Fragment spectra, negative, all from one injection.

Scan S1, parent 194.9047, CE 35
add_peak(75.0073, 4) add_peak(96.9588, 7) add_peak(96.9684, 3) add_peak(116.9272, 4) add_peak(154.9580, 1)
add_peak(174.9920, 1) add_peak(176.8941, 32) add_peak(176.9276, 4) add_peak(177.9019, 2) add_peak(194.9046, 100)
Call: Reads as inorganic or metal-containing ion. tR 584 s.

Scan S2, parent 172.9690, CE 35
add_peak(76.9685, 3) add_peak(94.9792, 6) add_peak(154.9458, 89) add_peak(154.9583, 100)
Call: Reads as inorganic or metal-containing ion. The spectrum may be mixed. tR 1015 s.

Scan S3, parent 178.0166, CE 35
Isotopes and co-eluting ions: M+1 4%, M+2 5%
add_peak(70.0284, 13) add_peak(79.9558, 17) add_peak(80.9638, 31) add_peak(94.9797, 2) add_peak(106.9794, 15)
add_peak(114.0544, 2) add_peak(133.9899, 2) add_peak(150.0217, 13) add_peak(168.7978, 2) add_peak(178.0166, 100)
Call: Likely formula C5H9NO4S ([M-H]-, ion C5H8NO4S-). tR 201 s.

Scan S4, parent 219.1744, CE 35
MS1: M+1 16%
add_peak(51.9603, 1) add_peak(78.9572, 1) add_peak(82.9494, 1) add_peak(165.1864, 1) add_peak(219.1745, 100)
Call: Best ion formula, uncertain: C15H23O-. tR 614 s.

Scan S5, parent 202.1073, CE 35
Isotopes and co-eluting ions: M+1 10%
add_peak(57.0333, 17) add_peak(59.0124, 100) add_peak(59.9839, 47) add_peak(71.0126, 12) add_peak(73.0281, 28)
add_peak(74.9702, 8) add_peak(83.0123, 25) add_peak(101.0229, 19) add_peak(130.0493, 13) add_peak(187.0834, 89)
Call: Likely formula C9H17NO4 ([M-H]-, ion C9H16NO4-). tR 273 s.

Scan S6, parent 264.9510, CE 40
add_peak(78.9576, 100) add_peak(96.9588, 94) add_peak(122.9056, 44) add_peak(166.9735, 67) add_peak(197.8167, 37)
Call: Best ion formula, uncertain: C3H7O10P2-. The spectrum may be mixed. tR 510 s.

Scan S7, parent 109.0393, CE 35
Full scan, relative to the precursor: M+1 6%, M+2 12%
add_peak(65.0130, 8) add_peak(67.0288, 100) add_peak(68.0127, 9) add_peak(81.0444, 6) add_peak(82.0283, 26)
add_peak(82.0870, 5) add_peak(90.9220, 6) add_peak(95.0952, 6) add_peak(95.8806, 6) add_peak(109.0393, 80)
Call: Neutral losses: HCN to 82.0283, C2H2O to 67.0288. Formula: undetermined. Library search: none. tR 789 s.

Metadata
Sample origin: Mus musculus
Acquired on: Thermo Q Exactive Orbitrap
Study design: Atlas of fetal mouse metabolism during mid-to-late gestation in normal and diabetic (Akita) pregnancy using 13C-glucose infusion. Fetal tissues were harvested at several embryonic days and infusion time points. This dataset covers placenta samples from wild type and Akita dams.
Material: placenta
Genotype: wild type
Method: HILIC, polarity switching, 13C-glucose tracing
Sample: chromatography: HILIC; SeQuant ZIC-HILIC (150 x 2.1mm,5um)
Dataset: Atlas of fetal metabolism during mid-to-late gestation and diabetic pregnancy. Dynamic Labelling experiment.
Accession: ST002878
